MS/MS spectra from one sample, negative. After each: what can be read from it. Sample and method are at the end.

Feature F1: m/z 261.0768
{"ms2": [[139.040, 100, "C7H7O3-"], [261.077, 52, "C14H13O5- precursor"], [123.045, 42, "C7H7O2-"]]}
Annotation: Likely formula C14H14O5 ([M-H]-, ion C14H13O5-).
Chance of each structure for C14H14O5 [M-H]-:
violaceol i, Cc1cc(O)c(O)c(Oc2cc(C)cc(O)c2O)c1: 22%
5-[(2,4-dihydroxyphenyl)methyl]-4-methylbenzene-1,2,3-triol, Cc1c(Cc2ccc(O)cc2O)cc(O)c(O)c1O: 6%
Terrestrol C, Oc1ccc(O)c(COCc2cc(O)ccc2O)c1: 3%
other: 69%

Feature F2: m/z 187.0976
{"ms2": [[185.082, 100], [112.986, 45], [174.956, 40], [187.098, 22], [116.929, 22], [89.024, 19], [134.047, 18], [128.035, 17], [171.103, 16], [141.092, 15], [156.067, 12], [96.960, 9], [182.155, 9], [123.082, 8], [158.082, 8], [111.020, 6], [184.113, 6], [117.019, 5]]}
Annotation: Tentative composition C9H15O4-. May be an in-source fragment.

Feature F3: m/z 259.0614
{"ms2": [[259.062, 100, "C14H11O5- precursor"], [137.025, 70, "C7H5O3-"], [138.032, 53, "C7H6O3-•"]]}
Annotation: Likely formula C14H12O5 ([M-H]-, ion C14H11O5-).

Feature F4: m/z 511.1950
{"ms2": [[78.959, 100, "O3P-"], [511.198, 92, "C21H36O12P- precursor"], [187.097, 18, "C9H15O4-"]]}
Annotation: A weak lead: PA 18:2;O4, C21H37O12P, [M-H]-.

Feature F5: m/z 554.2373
{"ms2": [[125.097, 100, "C8H13O-"], [554.237, 74, "C23H41NO12P- precursor"], [187.097, 40, "C9H15O4-"], [78.959, 32, "O3P-"], [97.066, 14, "C6H9O-"], [366.132, 12, "C14H25NO8P-"], [140.012, 10, "C2H7NO4P-"], [123.081, 9, "C8H11O-"], [152.996, 7, "C3H6O5P-"]]}
Annotation: A weak lead: PE 18:2;O4, C23H42NO12P, [M-H]-.

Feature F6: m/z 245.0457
{"ms2": [[245.046, 100, "C13H9O5- precursor"], [137.025, 35, "C7H5O3-"], [109.030, 3, "C6H5O2-"]]}
Annotation: Likely formula C13H10O5 ([M-H]-, ion C13H9O5-).

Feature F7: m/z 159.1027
{"ms2": [[113.097, 100, "C7H13O-"], [159.103, 96, "C8H15O3- precursor"], [130.984, 8]]}
Annotation: Composition C8H15O3-; not identified further.

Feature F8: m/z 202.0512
{"ms2": [[202.051, 100, "C11H8NO3- precursor"], [174.056, 19, "C10H8NO2-"], [142.030, 6]]}
Annotation: Composition C11H8NO3-; not identified further.

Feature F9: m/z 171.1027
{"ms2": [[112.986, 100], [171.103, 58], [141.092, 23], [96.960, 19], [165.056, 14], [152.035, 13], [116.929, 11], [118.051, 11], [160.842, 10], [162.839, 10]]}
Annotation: Tentative composition C9H15O3-. Some main peaks are unassigned, so the spectrum may be mixed.

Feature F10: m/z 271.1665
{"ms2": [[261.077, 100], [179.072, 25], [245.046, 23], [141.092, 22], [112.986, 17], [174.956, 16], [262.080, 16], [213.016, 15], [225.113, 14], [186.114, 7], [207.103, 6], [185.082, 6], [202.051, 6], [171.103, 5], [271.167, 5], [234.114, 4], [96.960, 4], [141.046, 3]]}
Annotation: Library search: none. No formula scored well. By mass alone: 171.103 C9H15O3-, 141.092 C8H13O2-.

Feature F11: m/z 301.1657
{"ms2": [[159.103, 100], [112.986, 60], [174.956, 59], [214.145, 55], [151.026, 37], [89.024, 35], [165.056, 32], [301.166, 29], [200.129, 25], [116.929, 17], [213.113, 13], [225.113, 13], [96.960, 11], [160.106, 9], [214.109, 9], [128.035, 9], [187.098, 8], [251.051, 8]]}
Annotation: Tentative composition C15H25O6-.

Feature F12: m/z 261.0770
{"ms2": [[261.077, 100, "C14H13O5- precursor"], [245.046, 36, "C13H9O5-"], [246.049, 5]]}
Annotation: Likely formula C14H14O5 ([M-H]-, ion C14H13O5-).
Chance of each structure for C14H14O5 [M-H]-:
COc1c(O)c(O)cc2c3c(oc12)CC(C)CC3=O: 13%
7-hydroxy-6-methoxy-2-methyl-3-(2-oxopropyl)chromen-4-one, COc1cc2c(=O)c(CC(C)=O)c(C)oc2cc1O: 5%
other: 82%

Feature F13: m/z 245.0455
{"ms2": [[137.024, 100, "C7H5O3-"], [245.046, 96, "C13H9O5- precursor"], [109.030, 56, "C6H5O2-"]]}
Annotation: Likely formula C13H10O5 ([M-H]-, ion C13H9O5-).

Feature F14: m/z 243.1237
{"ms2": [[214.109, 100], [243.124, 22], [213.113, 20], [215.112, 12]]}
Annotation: Tentative composition C12H19O5-. Another ion of the same compound would help confirm this. Some main peaks are unassigned, so the spectrum may be mixed.

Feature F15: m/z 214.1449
{"ms2": [[116.072, 100, "C5H10NO2-"], [130.087, 85, "C6H12NO2-"], [214.145, 63, "C11H20NO3- precursor"]]}
Annotation: Likely formula C11H21NO3 ([M-H]-, ion C11H20NO3-). Class: Carboxylic acids and derivatives.

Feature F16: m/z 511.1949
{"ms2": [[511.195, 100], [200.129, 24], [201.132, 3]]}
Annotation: Composition C21H36O12P-; not identified further. This scan alone may not settle the call.

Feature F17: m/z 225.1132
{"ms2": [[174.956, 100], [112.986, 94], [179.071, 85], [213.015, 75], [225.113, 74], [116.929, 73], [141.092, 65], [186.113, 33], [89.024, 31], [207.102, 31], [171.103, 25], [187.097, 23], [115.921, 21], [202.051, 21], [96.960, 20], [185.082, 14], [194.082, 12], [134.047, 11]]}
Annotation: Tentative composition C12H17O4-. Some main peaks are unassigned, so the spectrum may be mixed.

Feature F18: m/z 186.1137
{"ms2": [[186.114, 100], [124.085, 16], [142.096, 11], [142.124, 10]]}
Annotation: Likely formula C9H17NO3 ([M-H]-, ion C9H16NO3-).

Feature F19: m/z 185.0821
{"ms2": [[123.082, 100, "C8H11O-"], [141.092, 78, "C8H13O2-"], [185.083, 20, "C9H13O4- precursor"]]}
Annotation: Likely formula C9H14O4 ([M-H]-, ion C9H13O4-).

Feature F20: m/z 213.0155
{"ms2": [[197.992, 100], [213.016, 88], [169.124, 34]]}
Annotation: Tentative composition C7H5N2O6-.
Chance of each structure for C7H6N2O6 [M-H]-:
2-Methoxy-4,6-dinitrophenol, COc1cc([N+](=O)[O-])cc([N+](=O)[O-])c1O: 12%
2-methoxy-3,4-dinitrophenol, COc1c(O)ccc([N+](=O)[O-])c1[N+](=O)[O-]: 4%
3,5-dinitroguaiacol, COc1c(O)cc([N+](=O)[O-])cc1[N+](=O)[O-]: 3%
other: 81%

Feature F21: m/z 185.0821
{"ms2": [[123.082, 100, "C8H11O-"], [141.092, 84, "C8H13O2-"], [185.083, 19, "C9H13O4- precursor"]]}
Annotation: Likely formula C9H14O4 ([M-H]-, ion C9H13O4-).

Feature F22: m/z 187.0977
{"ms2": [[187.098, 100, "C9H15O4- precursor"], [125.097, 82, "C8H13O-"], [143.108, 76, "C8H15O2-"]]}
Annotation: Composition C9H15O4-; not identified further.

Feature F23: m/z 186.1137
{"ms2": [[186.114, 100, "C9H16NO3- precursor"], [142.124, 10, "C8H16NO-"], [124.085, 10]]}
Annotation: Likely formula C9H17NO3 ([M-H]-, ion C9H16NO3-). This scan alone may not settle the call.
Chance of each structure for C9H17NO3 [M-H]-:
Pivagabine, CC(C)(C)C(=O)NCCCC(=O)O: 11%
4-(butylamino)-2-methyl-4-oxobutanoic acid, CCCCNC(=O)CC(C)C(=O)O: 3%
other: 86%

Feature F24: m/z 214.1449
{"ms2": [[170.118, 100, "C9H16NO2-"], [130.087, 81, "C6H12NO2-"], [214.145, 57, "C11H20NO3- precursor"]]}
Annotation: Likely formula C11H21NO3 ([M-H]-, ion C11H20NO3-). Class: Carboxylic acids and derivatives.

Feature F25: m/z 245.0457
{"ms2": [[245.046, 100, "C13H9O5- precursor"], [137.025, 35, "C7H5O3-"], [109.030, 3, "C6H5O2-"]]}
Annotation: Likely formula C13H10O5 ([M-H]-, ion C13H9O5-).
